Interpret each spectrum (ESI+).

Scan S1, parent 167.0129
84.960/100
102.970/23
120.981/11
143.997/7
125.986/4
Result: Likely inorganic or metal-containing ion. RT 91 s.

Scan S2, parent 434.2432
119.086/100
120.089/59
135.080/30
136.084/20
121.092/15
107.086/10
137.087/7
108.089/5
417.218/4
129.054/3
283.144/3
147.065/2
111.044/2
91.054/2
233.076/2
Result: Fragments with one fitting formula: 119.086 C9H11+, 107.086 C8H11+. RT 266 s.

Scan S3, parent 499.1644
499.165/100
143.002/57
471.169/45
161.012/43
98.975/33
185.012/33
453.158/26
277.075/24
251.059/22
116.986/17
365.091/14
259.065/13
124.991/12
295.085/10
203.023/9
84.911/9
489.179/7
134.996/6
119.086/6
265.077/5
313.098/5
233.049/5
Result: Neutral losses: CO to 471.169, CH2O2 to 453.158. Fragments with one fitting formula: 119.086 C9H11+. Candidate ion formulas, none certain: C24H27N4O6S+, score 0.09. RT 267 s.

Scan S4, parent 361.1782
189.128/100 <C13H17O+>
361.177/90 <C22H26NaO3+ precursor>
133.065/84 <C9H9O+>
129.018/7
173.058/5
185.081/4
211.110/3
78.002/3
Result: Ion formula probably C22H26NaO3+. RT 368 s.

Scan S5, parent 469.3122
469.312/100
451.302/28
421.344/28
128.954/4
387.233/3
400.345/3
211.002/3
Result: Neutral losses: H2O to 451.302. Candidate ion formulas, none certain: C23H50O5PS+, score 0.12. RT 415 s.

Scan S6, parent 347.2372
133.101/100 <C10H13+>
173.133/44 <C13H17+>
157.101/38 <C12H13+>
171.117/37 <C13H15+>
161.096/31 <C11H13O+>
119.086/27 <C9H11+>
131.085/27 <C10H11+>
109.101/25 <C8H13+>
80.948/22
105.070/20 <C8H9+>
145.101/19 <C11H13+>
135.080/18 <C9H11O+>
143.086/18 <C11H11+>
149.096/15 <C10H13O+>
158.109/13 <C12H14+•>
107.085/13 <C8H11+>
209.133/13 <C16H17+>
90.977/12
211.149/11 <C16H19+>
169.101/11 <C13H13+>
91.054/10 <C7H7+>
251.180/10 <C19H23+>
Result: Ion formula probably C25H31O+. This ion alone may not settle the call. RT 482 s.

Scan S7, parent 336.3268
319.300/100 <C22H39O+>
95.086/96 <C7H11+>
90.977/75
81.070/73 <C6H9+>
109.101/62 <C8H13+>
97.101/55 <C7H13+>
83.086/53 <C6H11+>
301.290/48 <C22H37+>
336.326/47 <C22H42NO+ precursor>
135.117/44 <C10H15+>
123.117/37 <C9H15+>
158.965/33
121.101/30 <C9H13+>
107.086/22 <C8H11+>
137.132/22 <C10H17+>
114.091/20 <C6H12NO+>
111.117/20 <C8H15+>
151.148/20 <C11H19+>
93.070/18 <C7H9+>
147.117/18 <C11H15+>
219.210/17 <C16H27+>
175.148/17 <C13H19+>
Result: A weak lead: FA 22:2 amide, C22H41NO, [M+H]+. RT 493 s.

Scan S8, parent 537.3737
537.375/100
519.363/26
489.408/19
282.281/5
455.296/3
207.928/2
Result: Neutral losses: H2O to 519.363. Candidate ion formulas, none certain: C30H53N2O4S+, score 0.10. RT 516 s.

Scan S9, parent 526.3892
231.138/100 <C15H19O2+>
151.075/59 <C9H11O2+>
135.080/41 <C9H11O+>
93.070/37 <C7H9+>
81.070/36 <C6H9+>
229.123/35 <C15H17O2+>
95.086/20 <C7H11+>
175.076/20 <C11H11O2+>
153.091/19 <C9H13O2+>
189.091/17 <C12H13O2+>
177.091/16 <C11H13O2+>
157.122/12 <C9H17O2+>
227.200/12 <C14H27O2+>
411.289/12 <C27H39O3+>
191.107/11 <C12H15O2+>
131.085/10 <C10H11+>
85.065/9 <C5H9O+>
485.363/9 <C31H49O4+>
121.101/9 <C9H13+>
491.353/9 <C33H47O3+>
213.127/8 <C15H17O+>
149.060/8 <C9H9O2+>
Result: Ion formula probably C33H52NO4+. RT 529 s.

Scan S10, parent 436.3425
149.023/100 <C8H5O3+>
167.034/18 <C8H7O4+>
395.305/18 <C23H41NO4+•>
184.889/4
409.377/3
335.730/3
211.081/3
Result: Ion C26H46NO4+, likely [M+NH4]+ of C26H42O4; structure open. Class: Benzene and substituted derivatives. RT 541 s.
Chance of each structure for C26H42O4 [M+NH4]+: 0.26 Diisononyl phthalate, CC(C)CCCCCCOC(=O)c1ccccc1C(=O)OCCCCCCC(C)C; 0.06 Octyl decyl phthalate, CCCCCCCCCCOC(=O)c1ccccc1C(=O)OCCCCCCCC; 0.06 Di(2,6-dimethyl-4-heptyl) phthalate, CC(C)CC(CC(C)C)OC(=O)c1ccccc1C(=O)OC(CC(C)C)CC(C)C; 0.62 other

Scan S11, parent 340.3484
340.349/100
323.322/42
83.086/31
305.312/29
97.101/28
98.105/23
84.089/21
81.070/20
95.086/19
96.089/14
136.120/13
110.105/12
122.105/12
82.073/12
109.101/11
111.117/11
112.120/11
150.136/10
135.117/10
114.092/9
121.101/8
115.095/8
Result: Ion formula probably C22H44NO+. The selected precursor is its M+2 isotope peak. RT 546 s.

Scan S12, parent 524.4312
153.055/100 <C8H9O3+>
165.091/84 <C10H13O2+>
419.353/78 <C27H47O3+>
89.060/56
184.889/50
85.101/44 <C6H13+>
151.075/39 <C9H11O2+>
252.877/33
320.864/26
461.362/24 <C29H49O4+>
177.092/24 <C11H13O2+>
96.045/21 <C5H6NO+>
293.211/21 <C18H29O3+>
251.164/18 <C15H23O3+>
265.180/17 <C16H25O3+>
191.107/16 <C12H15O2+>
321.243/16 <C20H33O3+>
279.196/16 <C17H27O3+>
179.107/16 <C11H15O2+>
237.150/15 <C14H21O3+>
307.226/13 <C19H31O3+>
125.060/13 <C7H9O2+>
Result: Ion formula probably C31H58NO5+. RT 555 s.

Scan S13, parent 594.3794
337.217/100 <C23H29O2+>
349.217/77 <C24H29O2+>
175.112/56 <C12H15O+>
353.212/23 <C23H29O3+>
193.123/21 <C12H17O2+>
367.227/19 <C24H31O3+>
351.233/15 <C24H31O2+>
293.154/14 <C20H21O2+>
339.232/13 <C23H31O2+>
321.222/11 <C23H29O+>
191.107/8 <C12H15O2+>
283.169/7 <C19H23O2+>
177.128/6 <C12H17O+>
295.169/6 <C20H23O2+>
201.127/5 <C14H17O+>
473.266/5
200.120/3
187.112/3
365.211/3
145.065/3
511.315/2
335.203/2
Result: Ion formula probably C36H52NO6+. RT 557 s.

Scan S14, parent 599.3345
389.209/100 <C24H30NaO3+>
599.334/47 <C36H48NaO6+ precursor>
407.220/26 <C24H32NaO4+>
215.104/18 <C12H16NaO2+>
92.940/4
160.824/4
Result: [M+Na]+ of C36H48O6; best candidate, uncertain: CC(C)(C)c1cc2c(O)c(c1)COCc1cc(C(C)(C)C)cc(c1O)COCc1cc(C(C)(C)C)cc(c1O)COC2. RT 558 s.
Chance of each structure for C36H48O6 [M+Na]+: 0.69 CC(C)(C)c1cc2c(O)c(c1)COCc1cc(C(C)(C)C)cc(c1O)COCc1cc(C(C)(C)C)cc(c1O)COC2; 0.31 other

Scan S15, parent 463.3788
125.060/100 <C7H9O2+>
127.039/66 <C6H7O3+>
167.071/61 <C9H11O3+>
403.357/49 <C27H47O2+>
137.060/48 <C8H9O2+>
83.086/43 <C6H11+>
97.101/43 <C7H13+>
95.086/36 <C7H11+>
139.076/35 <C8H11O2+>
85.101/31 <C6H13+>
81.070/31 <C6H9+>
109.101/30 <C8H13+>
111.117/28 <C8H15+>
445.367/25 <C29H49O3+>
127.075/20 <C7H11O2+>
123.117/20 <C9H15+>
90.977/18
463.379/17 <C29H51O4+ precursor>
125.133/12 <C9H17+>
158.964/11
99.044/11 <C5H7O2+>
347.331/10 <C24H43O+>
Result: Ion C29H51O4+, likely [M+H]+ of C29H50O4; structure open. RT 559 s.
Chance of each structure for C29H50O4 [M+H]+: 0.06 Alpha-Tocospiro A, CC(=O)C1(O)C(C)=C(C)C(=O)C12CCC(C)(CCCC(C)CCCC(C)CCCC(C)C)O2; 0.05 CC(=O)C12OC(C)(CCCC(C)CCCC(C)CCCC(C)C)CCC1(O)C(=O)C(C)=C2C; 0.05 CC1=C(C)C(=O)C2(CCC(C)(O)CCCC(C)CCCC(C)CCCC(C)C)OC2(C)C1=O; 0.84 other

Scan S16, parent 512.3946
352.334/100
99.044/24 <C5H7O2+>
127.039/24 <C6H7O3+>
95.086/24 <C7H11+>
155.070/21 <C8H11O3+>
83.086/20 <C6H11+>
81.070/18 <C6H9+>
87.044/16 <C4H7O2+>
109.101/15 <C8H13+>
85.101/14 <C6H13+>
154.063/14 <C8H10O3+•>
97.101/14 <C7H13+>
333.316/11 <C23H41O+>
111.117/10 <C8H15+>
211.096/10 <C11H15O4+>
127.075/9 <C7H11O2+>
107.086/8 <C8H11+>
123.117/8 <C9H15+>
137.096/7 <C9H13O+>
93.070/7 <C7H9+>
315.304/7 <C23H39+>
189.164/6 <C14H21+>
Result: Ion formula probably C29H54NO6+. RT 560 s.

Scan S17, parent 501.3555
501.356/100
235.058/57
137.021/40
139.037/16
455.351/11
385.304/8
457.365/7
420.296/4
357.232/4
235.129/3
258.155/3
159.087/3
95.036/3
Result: Neutral losses: CO2 to 457.365, CH2O2 to 455.351. RT 561 s.

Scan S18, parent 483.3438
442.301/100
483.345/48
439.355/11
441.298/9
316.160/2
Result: The ion is C29H48NaO4+. This ion alone may not settle the call. RT 571 s.

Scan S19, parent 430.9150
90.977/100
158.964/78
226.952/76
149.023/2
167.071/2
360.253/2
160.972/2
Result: Probably not a sample metabolite as such: salt cluster ion, C6H6O12Na7+. RT 573 s.

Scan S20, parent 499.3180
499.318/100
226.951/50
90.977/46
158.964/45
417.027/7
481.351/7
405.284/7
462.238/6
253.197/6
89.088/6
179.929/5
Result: Ion formula probably C29H48KO4+. This ion alone may not settle the call. Much of the strong signal is not assigned to this ion. RT 578 s.

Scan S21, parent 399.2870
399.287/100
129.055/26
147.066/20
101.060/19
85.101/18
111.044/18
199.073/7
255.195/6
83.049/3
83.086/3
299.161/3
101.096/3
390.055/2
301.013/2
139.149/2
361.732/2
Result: Fragments with one fitting formula: 101.060 C5H9O2+, 85.101 C6H13+, 83.086 C6H11+. Candidate ion formulas, none certain: C21H39N2O5+, score 0.20. RT 580 s.

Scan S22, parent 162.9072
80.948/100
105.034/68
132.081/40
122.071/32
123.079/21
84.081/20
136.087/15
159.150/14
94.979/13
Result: No annotation. RT 589 s.

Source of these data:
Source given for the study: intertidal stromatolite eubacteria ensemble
Acquired on: Q Exactive
Study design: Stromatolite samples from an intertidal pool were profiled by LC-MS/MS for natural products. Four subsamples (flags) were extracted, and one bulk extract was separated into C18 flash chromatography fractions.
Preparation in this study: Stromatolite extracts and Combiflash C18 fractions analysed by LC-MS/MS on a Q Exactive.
Sample metadata: setting: intertidal pool
Study: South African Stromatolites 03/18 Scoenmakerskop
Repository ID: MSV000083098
